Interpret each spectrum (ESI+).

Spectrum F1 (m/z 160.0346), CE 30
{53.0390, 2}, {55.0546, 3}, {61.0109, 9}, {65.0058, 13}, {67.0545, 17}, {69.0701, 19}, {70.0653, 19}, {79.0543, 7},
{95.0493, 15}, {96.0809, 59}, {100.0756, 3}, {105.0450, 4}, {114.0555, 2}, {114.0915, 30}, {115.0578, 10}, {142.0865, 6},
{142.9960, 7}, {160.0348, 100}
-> No confident match or formula. The spectrum may be mixed. RT = 456 s

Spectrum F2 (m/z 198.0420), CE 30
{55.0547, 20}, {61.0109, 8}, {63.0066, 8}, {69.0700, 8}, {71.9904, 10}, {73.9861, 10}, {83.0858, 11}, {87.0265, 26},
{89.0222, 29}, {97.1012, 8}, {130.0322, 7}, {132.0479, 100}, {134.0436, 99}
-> Small ions: 69.0700 C5H9+, 55.0547 C4H7+. The spectrum may be mixed. RT = 457 s

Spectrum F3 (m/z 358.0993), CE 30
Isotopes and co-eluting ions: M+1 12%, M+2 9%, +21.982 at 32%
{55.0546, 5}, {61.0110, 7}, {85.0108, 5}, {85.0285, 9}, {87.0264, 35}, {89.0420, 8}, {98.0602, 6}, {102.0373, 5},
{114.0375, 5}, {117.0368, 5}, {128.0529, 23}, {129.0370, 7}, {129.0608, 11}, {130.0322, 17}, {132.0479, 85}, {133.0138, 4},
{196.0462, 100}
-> Tentatively CS(=O)CCCCC(=NO)SC1OC(CO)C(O)C(O)C1O or a related isomer (C12H23NO7S2, [M+H]+). Likely class: Organooxygen compounds. RT = 457 s.
Possible structures for C12H23NO7S2 [M+H]+ (probability): CS(=O)CCCCC(=NO)SC1OC(CO)C(O)C(O)C1O, p=40% | not listed, p=60%
Fragment ions: 55.0546 = C4H7+ | 61.0110 = C2H5S+ | 85.0108 = C4H5S+ | 85.0285 = C4H5O2+ | 87.0264 = C4H7S+ | 89.0420 = C4H9S+ | 98.0602 = C5H8NO+ | 102.0373 = C4H8NS+ | 114.0375 = C5H8NS+ | 117.0368 = C5H9OS+ | 128.0529 = C6H10NS+ | 129.0370 = C6H9OS+ | 130.0322 = C5H8NOS+ | 132.0479 = C5H10NOS+ | 196.0462 = C6H14NO2S2+

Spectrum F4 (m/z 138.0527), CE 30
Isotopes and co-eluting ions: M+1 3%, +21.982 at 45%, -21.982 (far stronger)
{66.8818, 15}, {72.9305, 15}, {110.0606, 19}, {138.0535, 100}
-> Ion formula C5H9NNaO2+; adduct and structure open. Another ion of the same compound would help confirm this. RT = 457 s

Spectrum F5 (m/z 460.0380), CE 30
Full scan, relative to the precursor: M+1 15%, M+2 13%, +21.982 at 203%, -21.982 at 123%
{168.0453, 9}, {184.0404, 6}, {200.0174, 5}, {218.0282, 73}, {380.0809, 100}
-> [M+Na]+ of C12H23NO10S3, probably Glucoraphanin, C[S+]([O-])CCCCC(=NOS(=O)(=O)O)SC1OC(CO)C(O)C(O)C1O. Likely class: Organooxygen compounds. RT = 458 s.
Possible structures for C12H23NO10S3 [M+Na]+ (probability): Glucoraphanin, C[S+]([O-])CCCCC(=NOS(=O)(=O)O)SC1OC(CO)C(O)C(O)C1O, p=82% | not listed, p=18%
Fragment ions: 380.0809 = C12H23NNaO7S2+

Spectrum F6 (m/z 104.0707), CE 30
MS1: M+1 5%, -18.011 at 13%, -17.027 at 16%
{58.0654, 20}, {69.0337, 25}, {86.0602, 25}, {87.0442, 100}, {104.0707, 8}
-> [M+H]+ of C4H9NO2; best candidate, uncertain: gamma-Aminobutyric acid, NCCCC(=O)O. This scan alone may not settle the call. RT = 458 s.
Possible structures for C4H9NO2 [M+H]+ (probability): gamma-Aminobutyric acid, NCCCC(=O)O, p=69% | not listed, p=31%
Fragment ions: 58.0654 = C3H8N+ | 69.0337 = C4H5O+ | 86.0602 = C4H8NO+ | 87.0442 = C4H7O2+ | 104.0707 = precursor

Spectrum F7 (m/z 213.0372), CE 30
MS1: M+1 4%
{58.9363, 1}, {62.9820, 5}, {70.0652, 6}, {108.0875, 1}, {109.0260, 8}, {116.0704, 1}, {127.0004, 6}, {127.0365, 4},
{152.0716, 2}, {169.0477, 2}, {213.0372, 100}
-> Precursor loses CO2 to 169.0477, C3H2O3 to 127.0365. RT = 458 s

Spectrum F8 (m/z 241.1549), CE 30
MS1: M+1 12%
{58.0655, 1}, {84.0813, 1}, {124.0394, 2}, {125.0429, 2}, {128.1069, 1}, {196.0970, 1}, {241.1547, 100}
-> Best ion formula, uncertain: C12H21N2O3+. RT = 459 s.
Fragment ions: 58.0655 = C3H8N+ | 84.0813 = C5H10N+ | 124.0394 = C6H6NO2+ | 128.1069 = C7H14NO+ | 196.0970 = C10H14NO3+ | 241.1547 = precursor

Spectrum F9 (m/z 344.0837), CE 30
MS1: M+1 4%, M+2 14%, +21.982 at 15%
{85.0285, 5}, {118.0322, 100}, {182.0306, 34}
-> [M+H]+ of C11H21NO7S2; best candidate, uncertain: desulfoglucoiberin, C[S+]([O-])CCCC(=NO)SC1OC(CO)C(O)C(O)C1O. Likely class: Organooxygen compounds. RT = 459 s.
Possible structures for C11H21NO7S2 [M+H]+ (probability): desulfoglucoiberin, C[S+]([O-])CCCC(=NO)SC1OC(CO)C(O)C(O)C1O, p=68% | not listed, p=32%
Fragment ions: 85.0285 = C4H5O2+ | 118.0322 = C4H8NOS+ | 182.0306 = C5H12NO2S2+

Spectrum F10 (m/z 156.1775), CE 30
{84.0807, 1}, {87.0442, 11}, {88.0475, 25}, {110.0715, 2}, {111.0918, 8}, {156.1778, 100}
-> No annotation. RT = 460 s

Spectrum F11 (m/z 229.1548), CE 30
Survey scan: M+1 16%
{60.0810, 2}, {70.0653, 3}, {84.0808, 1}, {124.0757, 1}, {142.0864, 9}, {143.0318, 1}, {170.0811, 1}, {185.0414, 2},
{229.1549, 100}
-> [M]+ of C11H21N2O3; best candidate, uncertain: Tmap, CC(C(=O)N1CCCC1C(=O)[O-])[N+](C)(C)C. Likely class: Carboxylic acids and derivatives. RT = 460 s.
Possible structures for C11H20N2O3 [M]+ (probability): Tmap, CC(C(=O)N1CCCC1C(=O)[O-])[N+](C)(C)C, p=68% | not listed, p=32%
Fragment ions: 60.0810 = C3H10N+ | 70.0653 = C4H8N+ | 84.0808 = C5H10N+ | 124.0757 = C7H10NO+ | 142.0864 = C7H12NO2+ | 170.0811 = C8H12NO3+ | 229.1549 = precursor

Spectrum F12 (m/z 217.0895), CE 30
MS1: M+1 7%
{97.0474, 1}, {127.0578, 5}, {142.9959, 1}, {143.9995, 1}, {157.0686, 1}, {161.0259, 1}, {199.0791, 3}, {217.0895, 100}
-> Precursor loses H2O to 199.0791, C2H4O2 to 157.0686. Candidate ion formulas, none certain: C10H17O3S+ (score 0.81, explains 59%). Assuming C10H17O3S+: fragments: 199.0791 C10H15O2S+, 161.0259 C6H9O3S+, 157.0686 C8H13OS+, 127.0578 C7H11S+. RT = 461 s

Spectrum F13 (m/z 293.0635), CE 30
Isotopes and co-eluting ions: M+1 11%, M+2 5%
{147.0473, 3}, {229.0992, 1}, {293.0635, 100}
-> Ion formula C9H18KO8+; adduct and structure open. Another ion of the same compound would help confirm this. RT = 461 s

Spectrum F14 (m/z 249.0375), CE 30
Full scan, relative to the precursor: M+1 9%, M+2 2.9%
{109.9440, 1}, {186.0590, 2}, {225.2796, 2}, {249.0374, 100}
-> Ion formula C7H14KO7+; adduct and structure open. Another ion of the same compound would help confirm this. RT = 461 s

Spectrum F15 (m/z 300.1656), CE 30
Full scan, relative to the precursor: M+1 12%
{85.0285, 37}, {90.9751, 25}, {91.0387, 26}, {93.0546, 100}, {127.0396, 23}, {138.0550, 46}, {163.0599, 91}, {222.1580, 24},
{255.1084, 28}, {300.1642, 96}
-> Best ion formula, uncertain: C11H26NO8+. RT = 462 s.
Fragment ions: 85.0285 = C4H5O2+ | 91.0387 = C3H7O3+ | 93.0546 = C3H9O3+ | 127.0396 = C6H7O3+ | 163.0599 = C6H11O5+ | 255.1084 = C9H19O8+ | 300.1642 = precursor

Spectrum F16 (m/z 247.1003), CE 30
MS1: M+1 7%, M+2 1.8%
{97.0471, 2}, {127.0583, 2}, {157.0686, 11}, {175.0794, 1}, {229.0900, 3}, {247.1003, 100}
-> Precursor loses H2O to 229.0900. Candidate ion formulas, none certain: C11H19O4S+ (score 0.88, explains 69%). Assuming C11H19O4S+: fragments: 229.0900 C11H17O3S+, 175.0794 C8H15O2S+, 157.0686 C8H13OS+, 127.0583 C7H11S+. RT = 462 s

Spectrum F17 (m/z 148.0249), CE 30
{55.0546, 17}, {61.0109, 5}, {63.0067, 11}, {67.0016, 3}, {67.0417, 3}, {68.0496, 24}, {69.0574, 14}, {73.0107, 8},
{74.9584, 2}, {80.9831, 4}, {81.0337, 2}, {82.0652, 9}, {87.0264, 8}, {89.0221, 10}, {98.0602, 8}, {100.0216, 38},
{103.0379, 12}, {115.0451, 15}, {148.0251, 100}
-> Best ion formula, uncertain: C5H10NS2+. The call may need more than this one scan. The spectrum may be mixed. RT = 465 s.
Fragment ions: 55.0546 = C4H7+ | 61.0109 = C2H5S+ | 68.0496 = C4H6N+ | 73.0107 = C3H5S+ | 80.9831 = CH5S2+ | 82.0652 = C5H8N+ | 87.0264 = C4H7S+ | 100.0216 = C4H6NS+ | 148.0251 = precursor

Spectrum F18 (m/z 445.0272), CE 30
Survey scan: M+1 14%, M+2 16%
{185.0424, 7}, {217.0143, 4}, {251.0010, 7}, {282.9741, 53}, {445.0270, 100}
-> Precursor loses C6H10O5 to 282.9741. RT = 466 s

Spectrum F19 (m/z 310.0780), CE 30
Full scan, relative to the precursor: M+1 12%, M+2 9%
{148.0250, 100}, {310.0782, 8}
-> Best ion formula, uncertain: C11H20NO5S2+. RT = 466 s.
Possible structures for C11H19NO5S2 [M+H]+ (probability): CSC=CCC(=N)SC1OC(CO)C(O)C(O)C1O (in silico), p=12% | not listed, p=88%
Fragment ions: 148.0250 = C5H10NS2+ | 310.0782 = precursor

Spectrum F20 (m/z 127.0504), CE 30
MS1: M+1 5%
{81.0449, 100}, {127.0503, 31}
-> [M+H]+ of C5H6N2O2, probably 4-imidazoleacetic acid, O=C(O)Cc1cnc[nH]1. Likely class: Azoles. RT = 467 s.
Possible structures for C5H6N2O2 [M+H]+ (probability): 4-imidazoleacetic acid, O=C(O)Cc1cnc[nH]1, p=79% | not listed, p=21%
Fragment ions: 81.0449 = C4H5N2+ | 127.0503 = precursor

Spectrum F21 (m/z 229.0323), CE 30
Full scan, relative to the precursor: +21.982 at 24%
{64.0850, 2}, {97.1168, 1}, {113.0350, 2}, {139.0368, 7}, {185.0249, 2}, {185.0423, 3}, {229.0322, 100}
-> C7H10NaO7+; most likely C7H10O7 as [M+Na]+. No structure assigned. RT = 467 s.
Fragment ions: 139.0368 = C5H8NaO3+ | 185.0423 = C6H10NaO5+ | 229.0322 = precursor

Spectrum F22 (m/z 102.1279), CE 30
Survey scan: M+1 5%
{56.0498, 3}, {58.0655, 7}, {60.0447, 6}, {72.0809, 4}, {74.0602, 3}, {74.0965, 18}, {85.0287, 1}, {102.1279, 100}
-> C6H16N+; most likely C6H15N as [M+H]+. No structure assigned. Likely class: Organonitrogen compounds. RT = 468 s.
Possible structures for C6H15N [M+H]+ (probability): Triethylamine, CCN(CC)CC, p=42% | not listed, p=58%
Fragment ions: 58.0655 = C3H8N+ | 72.0809 = C4H10N+ | 74.0965 = C4H12N+ | 102.1279 = precursor

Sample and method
Sample origin: Arabidopsis thaliana
Mass spectrometer: Thermo Q Exactive HF hybrid Orbitrap
Sample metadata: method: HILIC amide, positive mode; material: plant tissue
Title: Arabidopsis Nit1 knockout metabolomics
Repository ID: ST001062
